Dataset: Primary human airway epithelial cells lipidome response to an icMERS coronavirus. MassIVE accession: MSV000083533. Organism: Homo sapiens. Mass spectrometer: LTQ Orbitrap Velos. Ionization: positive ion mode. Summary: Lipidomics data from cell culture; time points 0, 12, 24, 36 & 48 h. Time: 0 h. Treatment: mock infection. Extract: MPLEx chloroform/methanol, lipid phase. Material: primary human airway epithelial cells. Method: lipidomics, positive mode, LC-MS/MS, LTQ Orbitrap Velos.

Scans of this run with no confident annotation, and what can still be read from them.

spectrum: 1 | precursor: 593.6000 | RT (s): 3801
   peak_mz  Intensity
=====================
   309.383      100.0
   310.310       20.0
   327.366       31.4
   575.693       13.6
The ion is C38H77N2O2+. A better scan would help confirm this. Some main peaks are unassigned, so the spectrum may be mixed.

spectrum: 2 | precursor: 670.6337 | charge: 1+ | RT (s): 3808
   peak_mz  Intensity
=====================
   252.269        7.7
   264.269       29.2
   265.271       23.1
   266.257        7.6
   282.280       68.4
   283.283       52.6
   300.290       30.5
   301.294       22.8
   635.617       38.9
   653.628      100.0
Ion formula probably C41H84NO5+.

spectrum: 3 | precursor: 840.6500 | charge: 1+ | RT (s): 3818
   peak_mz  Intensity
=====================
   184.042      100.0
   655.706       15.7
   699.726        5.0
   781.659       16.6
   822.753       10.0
Ion formula probably C48H91NO8P+. Some main peaks are unassigned, so the spectrum may be mixed.

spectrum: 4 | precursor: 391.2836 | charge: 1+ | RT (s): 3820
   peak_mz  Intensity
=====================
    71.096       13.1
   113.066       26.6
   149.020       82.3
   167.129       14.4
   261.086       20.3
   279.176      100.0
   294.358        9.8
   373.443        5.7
Ion formula probably C24H39O4+. Some main peaks are unassigned, so the spectrum may be mixed.

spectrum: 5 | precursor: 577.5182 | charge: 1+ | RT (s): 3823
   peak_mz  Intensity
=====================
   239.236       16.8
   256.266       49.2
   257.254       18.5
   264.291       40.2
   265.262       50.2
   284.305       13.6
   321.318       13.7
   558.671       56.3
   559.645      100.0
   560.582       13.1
The ion is C37H69O4+. A better scan would help confirm this.

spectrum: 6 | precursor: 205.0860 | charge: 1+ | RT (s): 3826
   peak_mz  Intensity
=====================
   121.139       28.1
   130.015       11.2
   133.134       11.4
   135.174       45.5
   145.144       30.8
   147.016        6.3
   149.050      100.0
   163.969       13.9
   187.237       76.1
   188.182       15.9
Unassigned.

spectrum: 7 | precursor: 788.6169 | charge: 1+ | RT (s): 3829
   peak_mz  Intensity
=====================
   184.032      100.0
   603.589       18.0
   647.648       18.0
Ion C44H87NO8P+, likely [M+H]+ of C44H86NO8P; structure open. A better scan would help confirm this. Estimated probability 0.74.

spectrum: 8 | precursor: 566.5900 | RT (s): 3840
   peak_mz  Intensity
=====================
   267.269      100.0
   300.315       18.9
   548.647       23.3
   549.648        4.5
Tentative formulas, best first: C37H76NO2+ (32% of fragment height).

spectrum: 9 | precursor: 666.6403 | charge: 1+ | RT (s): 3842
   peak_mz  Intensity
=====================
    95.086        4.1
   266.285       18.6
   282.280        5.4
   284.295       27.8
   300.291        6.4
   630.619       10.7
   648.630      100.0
A weak lead: Cer 42:1;O3, C42H83NO4, [M+H]+. Estimated probability 0.61.
Annotated peaks: 648.630 C42H82NO3+ (loss of H2O); 630.619 C42H80NO2+ (loss of 2 H2O); 300.291 C18H38NO2+; 284.295 C18H38NO+; 282.280 C18H36NO+; 266.285 C18H36N+; 95.086 C7H11+

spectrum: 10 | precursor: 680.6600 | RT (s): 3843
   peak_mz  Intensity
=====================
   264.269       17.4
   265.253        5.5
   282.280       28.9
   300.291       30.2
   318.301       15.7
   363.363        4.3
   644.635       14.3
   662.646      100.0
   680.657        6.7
A weak lead: Cer 43:1;O3, C43H85NO4, [M+H]+. Estimated probability 0.53.
Annotated peaks: 680.657 C43H86NO4+ precursor; 662.646 C43H84NO3+ (loss of H2O); 644.635 C43H82NO2+ (loss of 2 H2O); 363.363 C25H47O+; 318.301 C18H40NO3+; 300.291 C18H38NO2+; 282.280 C18H36NO+; 265.253 C18H33O+; 264.269 C18H34N+

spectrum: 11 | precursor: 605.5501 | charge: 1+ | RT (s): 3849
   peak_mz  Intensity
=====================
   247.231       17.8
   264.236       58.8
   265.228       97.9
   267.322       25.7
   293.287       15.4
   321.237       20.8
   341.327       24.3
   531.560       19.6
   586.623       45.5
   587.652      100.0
The ion is C39H73O4+. A better scan would help confirm this.

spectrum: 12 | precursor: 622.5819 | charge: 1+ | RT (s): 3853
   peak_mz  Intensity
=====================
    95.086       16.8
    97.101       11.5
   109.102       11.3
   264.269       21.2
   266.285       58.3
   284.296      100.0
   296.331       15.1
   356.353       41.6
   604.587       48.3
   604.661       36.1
Fragments with one fitting formula: 109.102 C8H13+, 97.101 C7H13+, 95.086 C7H11+.

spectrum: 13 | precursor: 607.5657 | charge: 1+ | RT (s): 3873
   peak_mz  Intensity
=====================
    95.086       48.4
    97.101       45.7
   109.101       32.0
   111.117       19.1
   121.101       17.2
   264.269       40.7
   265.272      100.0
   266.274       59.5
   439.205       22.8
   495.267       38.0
Ion formula probably C39H75O4+.

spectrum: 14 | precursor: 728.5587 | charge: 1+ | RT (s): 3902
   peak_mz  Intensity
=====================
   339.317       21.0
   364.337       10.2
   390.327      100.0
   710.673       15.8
The ion is C41H79NO7P+. Class: Glycerophospholipids. A better scan would help confirm this. Estimated probability 0.98.

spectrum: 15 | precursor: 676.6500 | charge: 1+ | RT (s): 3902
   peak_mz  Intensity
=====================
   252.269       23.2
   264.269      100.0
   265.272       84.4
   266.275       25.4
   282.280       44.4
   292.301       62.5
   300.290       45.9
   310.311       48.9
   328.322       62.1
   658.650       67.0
Probably Cer 44:3;O2, C44H83NO3, as [M+H]+. The selected precursor is its M+2 isotope peak. Estimated probability 0.89.
